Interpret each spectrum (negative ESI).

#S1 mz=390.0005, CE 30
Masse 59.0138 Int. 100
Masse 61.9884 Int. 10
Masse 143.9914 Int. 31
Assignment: Probably not a sample metabolite as such: salt cluster ion, C8H12NO11Na4-. Estimated probability 0.97. The spectrum may be mixed. It comes off at 26.4 min.

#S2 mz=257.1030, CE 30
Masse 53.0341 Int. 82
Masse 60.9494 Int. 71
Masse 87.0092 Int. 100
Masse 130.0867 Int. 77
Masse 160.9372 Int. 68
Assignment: Ion formula probably C12H17O6-. A better scan would help confirm this. The spectrum may be mixed. It comes off at 26.4 min.

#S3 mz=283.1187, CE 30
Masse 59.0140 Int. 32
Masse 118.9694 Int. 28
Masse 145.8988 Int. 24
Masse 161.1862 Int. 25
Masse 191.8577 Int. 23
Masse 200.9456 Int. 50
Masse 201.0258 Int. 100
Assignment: Ion formula probably C14H19O6-. This ion alone may not settle the call. The spectrum may be mixed. It comes off at 26.4 min.

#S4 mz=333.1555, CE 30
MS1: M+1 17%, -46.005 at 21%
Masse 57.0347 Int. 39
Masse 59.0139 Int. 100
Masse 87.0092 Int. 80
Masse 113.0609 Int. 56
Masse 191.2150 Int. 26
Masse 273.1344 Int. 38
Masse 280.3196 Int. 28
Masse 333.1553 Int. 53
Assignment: Ion formula probably C15H25O8-. Estimated probability 0.74. It comes off at 26.4 min.
Fragment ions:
- 57.0347 C3H5O-
- 59.0139 C2H3O2-
- 87.0092 C3H3O3-
- 113.0609 C6H9O2-
- 273.1344 C13H21O6-
- 333.1553 C15H25O8- (precursor)

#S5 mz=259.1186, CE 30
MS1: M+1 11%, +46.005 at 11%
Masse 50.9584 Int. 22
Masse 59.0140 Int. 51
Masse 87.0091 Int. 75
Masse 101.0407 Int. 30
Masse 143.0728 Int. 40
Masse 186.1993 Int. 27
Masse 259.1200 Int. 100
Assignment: Ion formula C12H19O6-; adduct and structure open. A better scan would help confirm this. Estimated probability 0.94. It comes off at 26.4 min.
Fragment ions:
- 59.0140 C2H3O2-
- 87.0091 C3H3O3-
- 259.1200 C12H19O6- (precursor)
Possible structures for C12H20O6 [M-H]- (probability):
- 8-[(2S,4S)-2,4-dihydroxy-3-oxooxolan-2-yl]octanoic acid, O=C(O)CCCCCCCC1(O)OCC(O)C1=O, p=15%
- 2-heptan-3-yl-1,3-dioxolane-4,5-dicarboxylic acid, CCCCC(CC)C1OC(C(=O)O)C(C(=O)O)O1, p=3%
- not listed, p=82%

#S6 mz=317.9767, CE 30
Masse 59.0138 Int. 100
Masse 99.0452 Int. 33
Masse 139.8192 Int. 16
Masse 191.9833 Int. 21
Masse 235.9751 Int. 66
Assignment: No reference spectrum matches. No confident formula. The spectrum may be mixed. It comes off at 26.4 min.

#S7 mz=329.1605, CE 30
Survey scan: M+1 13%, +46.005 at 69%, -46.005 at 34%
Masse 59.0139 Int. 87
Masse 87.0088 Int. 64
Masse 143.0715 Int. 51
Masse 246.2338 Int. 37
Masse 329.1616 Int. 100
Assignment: Ion formula probably C16H25O7-. A better scan would help confirm this. Estimated probability 0.88. It comes off at 26.4 min.
Fragment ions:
- 59.0139 C2H3O2-
- 87.0088 C3H3O3-
- 143.0715 C7H11O3-
- 329.1616 C16H25O7- (precursor)

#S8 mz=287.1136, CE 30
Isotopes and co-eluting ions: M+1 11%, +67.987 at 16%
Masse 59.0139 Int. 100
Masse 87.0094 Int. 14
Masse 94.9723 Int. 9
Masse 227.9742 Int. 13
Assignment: Ion formula probably C13H19O7-. Estimated probability 0.56. It comes off at 26.4 min.
Fragment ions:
- 59.0139 C2H3O2-
- 87.0094 C3H3O3-

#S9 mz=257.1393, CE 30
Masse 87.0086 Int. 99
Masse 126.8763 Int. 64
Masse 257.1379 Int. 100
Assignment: Ion formula probably C13H21O5-. A better scan would help confirm this. Estimated probability 0.88. The spectrum may be mixed. It comes off at 26.4 min.
Fragment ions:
- 87.0086 C3H3O3-
- 257.1379 C13H21O5- (precursor)

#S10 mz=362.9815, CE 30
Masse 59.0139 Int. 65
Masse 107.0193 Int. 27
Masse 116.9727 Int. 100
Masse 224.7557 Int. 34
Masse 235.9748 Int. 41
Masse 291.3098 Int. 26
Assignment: Reads as inorganic or metal-containing ion. Estimated probability 0.80. The spectrum may be mixed. It comes off at 26.4 min.

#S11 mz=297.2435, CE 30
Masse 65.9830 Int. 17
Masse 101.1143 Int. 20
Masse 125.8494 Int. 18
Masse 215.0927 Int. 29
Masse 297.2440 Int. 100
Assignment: Ion formula probably C18H33O3-. A better scan would help confirm this. The spectrum may be mixed. It comes off at 26.4 min.

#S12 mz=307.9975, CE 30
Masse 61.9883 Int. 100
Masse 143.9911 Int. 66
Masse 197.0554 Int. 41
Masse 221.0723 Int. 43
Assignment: Probably not a sample metabolite as such: salt cluster ion, C6H9NO9Na3-. A better scan would help confirm this. Estimated probability 0.94. It comes off at 26.4 min.

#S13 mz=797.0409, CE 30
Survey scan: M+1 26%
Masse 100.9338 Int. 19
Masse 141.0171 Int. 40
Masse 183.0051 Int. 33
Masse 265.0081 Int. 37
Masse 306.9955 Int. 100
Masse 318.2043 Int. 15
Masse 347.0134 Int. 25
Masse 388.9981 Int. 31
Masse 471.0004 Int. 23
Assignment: Probably not a sample metabolite as such: salt cluster ion, C20H30O20Na9-. A better scan would help confirm this. Estimated probability 0.80. It comes off at 26.4 min.

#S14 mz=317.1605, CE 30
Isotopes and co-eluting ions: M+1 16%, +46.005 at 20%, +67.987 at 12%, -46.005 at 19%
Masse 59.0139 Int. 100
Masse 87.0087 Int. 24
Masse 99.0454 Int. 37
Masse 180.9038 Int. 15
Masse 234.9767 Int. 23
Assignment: Ion formula probably C15H25O7-. Estimated probability 0.50. It comes off at 26.4 min.
Fragment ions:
- 59.0139 C2H3O2-
- 87.0087 C3H3O3-
- 99.0454 C5H7O2-

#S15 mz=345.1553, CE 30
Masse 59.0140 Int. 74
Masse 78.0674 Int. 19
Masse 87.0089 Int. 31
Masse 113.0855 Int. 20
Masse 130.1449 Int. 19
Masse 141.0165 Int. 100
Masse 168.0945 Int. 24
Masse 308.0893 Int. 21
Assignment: Ion formula probably C16H25O8-. A better scan would help confirm this. Some main peaks are unassigned, so the spectrum may be mixed. The spectrum may be mixed. It comes off at 26.4 min.

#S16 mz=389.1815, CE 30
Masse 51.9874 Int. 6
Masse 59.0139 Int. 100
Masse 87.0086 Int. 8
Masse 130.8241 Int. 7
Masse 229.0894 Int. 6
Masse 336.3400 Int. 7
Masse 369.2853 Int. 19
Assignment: Ion formula C18H29O9-; adduct and structure open. A better scan would help confirm this. Estimated probability 0.98. The spectrum may be mixed. It comes off at 26.4 min.
Fragment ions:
- 59.0139 C2H3O2-
- 87.0086 C3H3O3-

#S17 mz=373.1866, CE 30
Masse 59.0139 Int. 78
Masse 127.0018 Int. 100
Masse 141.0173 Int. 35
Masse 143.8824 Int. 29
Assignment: Ion formula probably C18H29O8-. A better scan would help confirm this. Some main peaks are unassigned, so the spectrum may be mixed. The spectrum may be mixed. It comes off at 26.4 min.

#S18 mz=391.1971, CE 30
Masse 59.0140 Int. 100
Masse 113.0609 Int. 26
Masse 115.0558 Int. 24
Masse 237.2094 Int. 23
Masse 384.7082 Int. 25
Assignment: Ion formula probably C18H31O9-. Estimated probability 0.64. The spectrum may be mixed. It comes off at 26.4 min.
Fragment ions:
- 59.0140 C2H3O2-
- 113.0609 C6H9O2-
- 115.0558 C9H7-

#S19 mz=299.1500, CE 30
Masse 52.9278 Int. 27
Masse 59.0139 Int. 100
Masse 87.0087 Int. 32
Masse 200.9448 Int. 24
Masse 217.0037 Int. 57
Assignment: Ion formula probably C15H23O6-. A better scan would help confirm this. Estimated probability 0.81. The spectrum may be mixed. It comes off at 26.4 min.
Fragment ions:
- 59.0139 C2H3O2-
- 87.0087 C3H3O3-

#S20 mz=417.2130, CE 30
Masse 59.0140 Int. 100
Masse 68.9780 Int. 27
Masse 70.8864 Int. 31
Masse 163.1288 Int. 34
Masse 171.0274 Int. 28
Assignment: Ion formula probably C20H33O9-. A better scan would help confirm this. Some main peaks are unassigned, so the spectrum may be mixed. The spectrum may be mixed. It comes off at 26.4 min.

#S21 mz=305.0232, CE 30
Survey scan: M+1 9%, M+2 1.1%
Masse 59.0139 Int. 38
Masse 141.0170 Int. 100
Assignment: Probably not a sample metabolite as such: salt cluster ion, C8H12O8Na3-. Estimated probability 0.97. It comes off at 26.4 min.

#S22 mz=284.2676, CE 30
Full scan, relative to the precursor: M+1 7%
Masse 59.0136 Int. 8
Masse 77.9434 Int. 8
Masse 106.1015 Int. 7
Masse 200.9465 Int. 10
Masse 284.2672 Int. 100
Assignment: Ion formula probably C18H35O2-. The selected precursor is its M+1 isotope peak. It comes off at 26.4 min.

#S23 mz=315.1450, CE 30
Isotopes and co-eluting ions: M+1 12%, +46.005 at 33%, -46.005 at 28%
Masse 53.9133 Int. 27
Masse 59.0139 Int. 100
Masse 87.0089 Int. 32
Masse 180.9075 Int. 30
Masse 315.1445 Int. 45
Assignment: Ion formula probably C15H23O7-. A better scan would help confirm this. Estimated probability 0.71. It comes off at 26.4 min.
Fragment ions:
- 59.0139 C2H3O2-
- 87.0089 C3H3O3-
- 315.1445 C15H23O7- (precursor)

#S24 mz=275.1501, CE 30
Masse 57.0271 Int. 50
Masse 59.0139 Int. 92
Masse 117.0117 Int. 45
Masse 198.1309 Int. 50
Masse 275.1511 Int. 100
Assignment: Ion formula probably C13H23O6-. A better scan would help confirm this. The spectrum may be mixed. It comes off at 26.4 min.

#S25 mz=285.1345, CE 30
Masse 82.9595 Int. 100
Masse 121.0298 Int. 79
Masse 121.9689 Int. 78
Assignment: Ion formula C14H21O6-; adduct and structure open. A better scan would help confirm this. The spectrum may be mixed. It comes off at 26.4 min.

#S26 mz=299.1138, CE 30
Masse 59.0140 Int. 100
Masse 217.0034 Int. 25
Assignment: Ion formula probably C14H19O7-. This ion alone may not settle the call. Estimated probability 0.59. The spectrum may be mixed. It comes off at 26.5 min.
Fragment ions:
- 59.0140 C2H3O2-

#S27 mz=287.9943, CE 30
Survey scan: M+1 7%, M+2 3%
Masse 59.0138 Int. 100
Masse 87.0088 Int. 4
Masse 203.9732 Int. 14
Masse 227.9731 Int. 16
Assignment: Ion formula probably C11H5F3NO3S-. Possibly formed in the source. Estimated probability 0.76. It comes off at 26.5 min.
Fragment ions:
- 59.0138 C2H3O2-
- 87.0088 C3H3O3-

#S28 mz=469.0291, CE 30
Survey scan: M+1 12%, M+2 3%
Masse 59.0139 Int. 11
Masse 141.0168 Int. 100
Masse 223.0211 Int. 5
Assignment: Probably not a sample metabolite as such: salt cluster ion, C12H18O12Na5-. Estimated probability 0.92. It comes off at 26.5 min.

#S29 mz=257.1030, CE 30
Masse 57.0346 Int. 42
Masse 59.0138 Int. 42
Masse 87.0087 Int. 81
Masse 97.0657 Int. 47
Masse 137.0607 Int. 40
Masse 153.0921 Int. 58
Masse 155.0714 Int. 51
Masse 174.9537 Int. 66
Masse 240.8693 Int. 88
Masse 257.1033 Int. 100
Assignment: Ion formula C12H17O6-; adduct and structure open. Estimated probability 1.00. The spectrum may be mixed. It comes off at 26.5 min.
Fragment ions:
- 57.0346 C3H5O-
- 59.0138 C2H3O2-
- 87.0087 C3H3O3-
- 97.0657 C6H9O-
- 137.0607 C8H9O2-
- 153.0921 C9H13O2-
- 155.0714 C8H11O3-
- 257.1033 C12H17O6- (precursor)

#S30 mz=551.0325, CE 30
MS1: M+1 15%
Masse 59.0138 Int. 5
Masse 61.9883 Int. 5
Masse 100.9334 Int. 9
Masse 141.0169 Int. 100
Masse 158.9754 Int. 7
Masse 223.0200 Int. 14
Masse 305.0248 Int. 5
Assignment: Probably not a sample metabolite as such: salt cluster ion, C14H21O14Na6-. Estimated probability 0.94. It comes off at 26.5 min.

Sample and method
Sample origin: Caenorhabditis elegans
MS platform: Thermo Orbitrap ID-X Tribrid
Material: whole worms (day 1 adults)
Medium: NGM plates with OP50, 51 mM NaCl
Genotype: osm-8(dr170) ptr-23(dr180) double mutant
Time: day 1 adult
Method: negative mode lipidomics, C18
Run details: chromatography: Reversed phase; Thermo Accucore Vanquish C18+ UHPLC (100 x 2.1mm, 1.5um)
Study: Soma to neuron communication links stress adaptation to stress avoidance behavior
